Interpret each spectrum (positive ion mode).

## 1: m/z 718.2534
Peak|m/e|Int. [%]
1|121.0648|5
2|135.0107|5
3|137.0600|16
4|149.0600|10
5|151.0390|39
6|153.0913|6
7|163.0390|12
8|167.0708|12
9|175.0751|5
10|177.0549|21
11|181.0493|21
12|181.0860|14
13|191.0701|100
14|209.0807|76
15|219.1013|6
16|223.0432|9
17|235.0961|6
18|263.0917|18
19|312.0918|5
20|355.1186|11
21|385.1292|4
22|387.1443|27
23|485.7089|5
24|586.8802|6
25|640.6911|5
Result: Small ions: 167.0708 C9H11O3+, 153.0913 C9H13O2+, 137.0600 C8H9O2+. Ranked ion formulas (unconfirmed): C29H45NNaO18+ (score 0.57, explains 94%); C31H44NO18+ (score 0.15, explains 91%). The first would be C29H45NO18 as [M+Na]+. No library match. Eluted at 301 s.

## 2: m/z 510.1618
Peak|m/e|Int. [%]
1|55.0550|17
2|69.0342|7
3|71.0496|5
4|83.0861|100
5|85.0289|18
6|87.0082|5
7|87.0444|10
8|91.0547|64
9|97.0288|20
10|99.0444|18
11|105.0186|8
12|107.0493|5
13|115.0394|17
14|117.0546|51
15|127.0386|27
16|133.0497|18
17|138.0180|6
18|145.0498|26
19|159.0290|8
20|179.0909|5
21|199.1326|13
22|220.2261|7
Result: C23H28NO12+; most likely C23H24O12 as [M+NH4]+. No structure assigned. A better scan would help confirm this. (p = 0.92). Eluted at 327 s.

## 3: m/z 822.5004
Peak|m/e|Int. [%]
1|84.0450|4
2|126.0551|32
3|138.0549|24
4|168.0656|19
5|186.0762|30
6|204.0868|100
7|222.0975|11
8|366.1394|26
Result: [M+H]+ of C44H71NO13; a weak lead is CC(=O)NC1C(OC2CCC3(C)C(CCC4(C)C3CC=C3C5CC(C)(C)CCC5(C(=O)O)CCC34C)C2(C)C)OC(COC2OC(CO)C(O)C(O)C2O)C(O)C1O or something close to it. (p = 0.52). Eluted at 330 s.
Candidates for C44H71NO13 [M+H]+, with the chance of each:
  0.18 CC(=O)NC1C(OC2CCC3(C)C(CCC4(C)C3CC=C3C5CC(C)(C)CCC5(C(=O)O)CCC34C)C2(C)C)OC(COC2OC(CO)C(O)C(O)C2O)C(O)C1O
  0.05 CC(=O)NC1C(OC2C(O)C(CO)OC(OC3CCC4(C)C(CCC5(C)C4CC=C4C6CC(C)(C)CCC6(C(=O)O)CCC45C)C3(C)C)C2O)OC(CO)C(O)C1O (in silico)
  0.04 lotoidoside E, CC(=O)NC1C(OC2CCC3(C)C(CCC4(C)C3CC=C3C5CC(C)(C)CCC5(C(=O)O)CCC34C)C2(C)C)OC(CO)C(O)C1OC1OC(CO)C(O)C(O)C1O
  0.73 not listed

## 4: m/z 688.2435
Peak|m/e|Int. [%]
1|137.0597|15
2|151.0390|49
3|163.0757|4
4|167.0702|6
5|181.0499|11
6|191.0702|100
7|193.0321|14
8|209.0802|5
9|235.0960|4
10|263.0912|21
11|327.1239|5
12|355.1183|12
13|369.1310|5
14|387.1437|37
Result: Best ion formula, uncertain: C34H42NO12S+. (p = 0.53). Eluted at 304 s.

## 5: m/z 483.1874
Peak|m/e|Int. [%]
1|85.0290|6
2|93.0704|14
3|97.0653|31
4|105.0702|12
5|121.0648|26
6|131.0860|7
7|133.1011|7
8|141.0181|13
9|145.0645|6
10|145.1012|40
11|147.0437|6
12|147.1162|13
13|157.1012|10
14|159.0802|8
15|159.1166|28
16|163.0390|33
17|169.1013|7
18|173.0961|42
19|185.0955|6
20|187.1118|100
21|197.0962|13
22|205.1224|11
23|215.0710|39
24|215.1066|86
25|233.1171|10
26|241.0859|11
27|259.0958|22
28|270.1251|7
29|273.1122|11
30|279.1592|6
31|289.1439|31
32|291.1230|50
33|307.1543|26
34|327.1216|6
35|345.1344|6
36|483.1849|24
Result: Neutral losses: C6H8O6 to 307.1543. Best ion formula, uncertain: C23H31O11+. A better scan would help confirm this. (p = 0.81). Eluted at 325 s.

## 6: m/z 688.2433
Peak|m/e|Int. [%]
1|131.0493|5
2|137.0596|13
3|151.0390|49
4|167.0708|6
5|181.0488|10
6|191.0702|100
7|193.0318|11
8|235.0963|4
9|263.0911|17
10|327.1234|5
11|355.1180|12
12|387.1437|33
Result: Best ion formula, uncertain: C34H42NO12S+. (p = 0.53). Eluted at 303 s.

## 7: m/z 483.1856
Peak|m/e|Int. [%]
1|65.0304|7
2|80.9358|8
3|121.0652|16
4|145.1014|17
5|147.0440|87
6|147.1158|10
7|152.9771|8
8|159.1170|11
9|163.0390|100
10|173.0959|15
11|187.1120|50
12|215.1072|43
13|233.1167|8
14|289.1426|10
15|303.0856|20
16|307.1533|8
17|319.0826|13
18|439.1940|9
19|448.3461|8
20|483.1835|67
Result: C21H32NaO11+; most likely C21H32O11 as [M+Na]+. No structure assigned. A better scan would help confirm this. (p = 0.76). Eluted at 316 s.

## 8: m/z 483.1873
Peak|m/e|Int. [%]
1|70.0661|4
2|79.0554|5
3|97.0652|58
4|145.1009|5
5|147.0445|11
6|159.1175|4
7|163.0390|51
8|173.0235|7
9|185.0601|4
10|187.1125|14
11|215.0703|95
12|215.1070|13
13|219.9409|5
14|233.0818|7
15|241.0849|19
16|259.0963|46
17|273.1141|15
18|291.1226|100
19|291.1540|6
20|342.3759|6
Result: C23H31O11+; most likely C23H30O11 as [M+H]+. No structure assigned. (p = 0.70). Eluted at 324 s.

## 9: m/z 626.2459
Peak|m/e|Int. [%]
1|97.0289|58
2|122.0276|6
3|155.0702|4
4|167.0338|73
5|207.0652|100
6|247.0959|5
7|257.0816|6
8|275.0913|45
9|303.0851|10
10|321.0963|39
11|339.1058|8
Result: Best ion formula, uncertain: C29H40NO14+. A better scan would help confirm this. (p = 0.74). Eluted at 319 s.
Candidates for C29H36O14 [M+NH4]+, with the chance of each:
  0.22 COc1cc2ccc3c(OC)c(OC4OC(COC5OC(C)C(O)C(O)C5O)C(O)C(O)C4O)ccc3c2c(OC)c1O
  0.78 not listed

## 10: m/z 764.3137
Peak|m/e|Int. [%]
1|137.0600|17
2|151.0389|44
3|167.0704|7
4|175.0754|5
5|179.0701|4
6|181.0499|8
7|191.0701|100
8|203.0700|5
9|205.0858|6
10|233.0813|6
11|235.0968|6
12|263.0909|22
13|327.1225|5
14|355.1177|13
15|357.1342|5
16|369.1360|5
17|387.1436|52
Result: [M+NH4]+ of C37H46O16; a weak lead is COc1cc(C2OC(c3cc(OC)c(OC(CO)C(O)c4ccc(OC5OC(CO)C(O)C(O)C5O)c(OC)c4)c(OC)c3)C3COCC23)ccc1O or something close to it. Class: Lignan glycosides. (p = 0.52). Eluted at 303 s.

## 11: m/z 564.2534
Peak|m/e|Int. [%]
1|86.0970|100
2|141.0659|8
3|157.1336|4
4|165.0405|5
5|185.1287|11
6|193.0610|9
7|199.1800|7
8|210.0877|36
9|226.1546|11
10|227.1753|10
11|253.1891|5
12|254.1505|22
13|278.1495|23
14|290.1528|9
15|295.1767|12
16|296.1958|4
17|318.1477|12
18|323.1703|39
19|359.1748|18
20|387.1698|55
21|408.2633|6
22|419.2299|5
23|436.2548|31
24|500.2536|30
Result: Small ions: 141.0659 C6H9N2O2+, 86.0970 C5H12N+. Commonly read as 86.0970 (leucine or isoleucine immonium), though other structures fit. Ranked ion formulas (unconfirmed): C31H38N3O5S+ (score 0.11, explains 97%). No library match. Eluted at 310 s.

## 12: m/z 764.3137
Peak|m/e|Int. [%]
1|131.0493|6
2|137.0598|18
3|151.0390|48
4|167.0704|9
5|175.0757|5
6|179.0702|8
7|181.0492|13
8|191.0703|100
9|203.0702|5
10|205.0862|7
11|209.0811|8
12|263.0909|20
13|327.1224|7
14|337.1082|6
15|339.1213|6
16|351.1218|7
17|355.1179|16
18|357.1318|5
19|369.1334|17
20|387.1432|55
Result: [M+NH4]+ of C37H46O16; a weak lead is COc1cc(C2OC(c3cc(OC)c(OC(CO)C(O)c4ccc(OC5OC(CO)C(O)C(O)C5O)c(OC)c4)c(OC)c3)C3COCC23)ccc1O or something close to it. Class: Lignan glycosides. (p = 0.52). Eluted at 301 s.

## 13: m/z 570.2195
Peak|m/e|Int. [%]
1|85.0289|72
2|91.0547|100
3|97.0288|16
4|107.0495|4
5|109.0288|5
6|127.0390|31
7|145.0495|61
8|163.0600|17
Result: [M+NH4]+ of C26H32O13; a weak lead is O=C(OCc1ccccc1)c1ccccc1OC1OC(COC2OC(CO)C(O)C(O)C2O)C(O)C(O)C1O or something close to it. (p = 0.52). Eluted at 312 s.
Candidates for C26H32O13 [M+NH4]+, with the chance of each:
  0.18 O=C(OCc1ccccc1)c1ccccc1OC1OC(COC2OC(CO)C(O)C(O)C2O)C(O)C(O)C1O
  0.82 not listed

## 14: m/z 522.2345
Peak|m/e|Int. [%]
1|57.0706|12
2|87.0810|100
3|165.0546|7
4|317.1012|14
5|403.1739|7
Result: Best ion formula, uncertain: C26H36NO10+. A better scan would help confirm this. (p = 0.67). Eluted at 305 s.

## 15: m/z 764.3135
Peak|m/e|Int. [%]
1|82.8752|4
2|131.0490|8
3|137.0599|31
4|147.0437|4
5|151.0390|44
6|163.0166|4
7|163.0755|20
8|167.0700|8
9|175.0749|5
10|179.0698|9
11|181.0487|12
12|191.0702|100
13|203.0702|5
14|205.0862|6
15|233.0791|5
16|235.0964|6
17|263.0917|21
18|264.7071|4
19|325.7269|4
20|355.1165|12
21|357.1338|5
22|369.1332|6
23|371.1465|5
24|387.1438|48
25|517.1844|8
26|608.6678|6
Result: [M+NH4]+ of C37H46O16; a weak lead is COc1cc(C2OC(c3cc(OC)c(OC(CO)C(O)c4ccc(OC5OC(CO)C(O)C(O)C5O)c(OC)c4)c(OC)c3)C3COCC23)ccc1O or something close to it. Class: Lignan glycosides. (p = 0.52). Eluted at 308 s.

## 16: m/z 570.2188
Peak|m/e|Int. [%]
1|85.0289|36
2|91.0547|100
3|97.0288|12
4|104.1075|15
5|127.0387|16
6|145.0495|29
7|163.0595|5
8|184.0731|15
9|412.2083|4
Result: [M+NH4]+ of C26H32O13; a weak lead is O=C(OCc1ccccc1)c1ccccc1OC1OC(COC2OC(CO)C(O)C(O)C2O)C(O)C(O)C1O or something close to it. (p = 0.52). Eluted at 313 s.
Candidates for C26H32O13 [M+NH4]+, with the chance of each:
  0.18 O=C(OCc1ccccc1)c1ccccc1OC1OC(COC2OC(CO)C(O)C(O)C2O)C(O)C(O)C1O
  0.82 not listed

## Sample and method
Species: Coffea arabica
Acquired on: Orbitrap Fusion
Study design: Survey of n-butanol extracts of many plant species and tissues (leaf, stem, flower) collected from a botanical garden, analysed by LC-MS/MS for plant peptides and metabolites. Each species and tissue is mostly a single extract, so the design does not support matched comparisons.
Setting: botanical garden, adult live plants
Material: leaf
Project: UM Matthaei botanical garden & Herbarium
